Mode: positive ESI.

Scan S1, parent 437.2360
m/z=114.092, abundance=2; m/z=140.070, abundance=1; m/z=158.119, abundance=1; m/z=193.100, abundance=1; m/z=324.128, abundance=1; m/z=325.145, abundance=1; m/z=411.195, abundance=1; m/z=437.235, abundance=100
The ion is C18H38NaO10+. This ion alone may not settle the call. RT = 2.2 min

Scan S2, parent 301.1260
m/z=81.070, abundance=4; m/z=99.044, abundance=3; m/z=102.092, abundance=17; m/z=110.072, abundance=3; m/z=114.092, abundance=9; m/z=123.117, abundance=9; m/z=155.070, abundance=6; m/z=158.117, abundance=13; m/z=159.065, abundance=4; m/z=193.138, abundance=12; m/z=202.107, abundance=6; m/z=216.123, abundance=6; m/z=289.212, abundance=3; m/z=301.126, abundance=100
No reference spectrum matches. No formula scored well. Fragments with one fitting formula: 123.117 C9H15+, 81.070 C6H9+. RT = 2.2 min

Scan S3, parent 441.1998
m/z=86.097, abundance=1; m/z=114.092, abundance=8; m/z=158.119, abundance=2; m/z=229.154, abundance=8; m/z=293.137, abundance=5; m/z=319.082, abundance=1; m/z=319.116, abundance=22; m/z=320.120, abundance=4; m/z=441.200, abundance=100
[M+Na]+ of C22H30N2O6; best candidate, uncertain: moxicoumone, Cc1cc(=O)oc2cc(OCCN3CCOCC3)cc(OCCN3CCOCC3)c12. RT = 2.2 min.
Ranked candidates for C22H30N2O6 [M+Na]+: moxicoumone, Cc1cc(=O)oc2cc(OCCN3CCOCC3)cc(OCCN3CCOCC3)c12 0.57; none of these 0.43
Peak formulas, by exact mass: 86.097 C5H12N+; 114.092 C6H12NO+; 158.119 C8H16NO2+; 441.200 C22H30N2NaO6+ (precursor)

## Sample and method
Species: Homo sapiens
Instrument: Q Exactive
Study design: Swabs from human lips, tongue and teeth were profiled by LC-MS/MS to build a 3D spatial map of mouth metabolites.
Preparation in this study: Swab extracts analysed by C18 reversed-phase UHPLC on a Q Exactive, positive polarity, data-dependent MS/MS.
Method: C18 RP-UHPLC, Q Exactive, positive mode
Material: mouth swab
Data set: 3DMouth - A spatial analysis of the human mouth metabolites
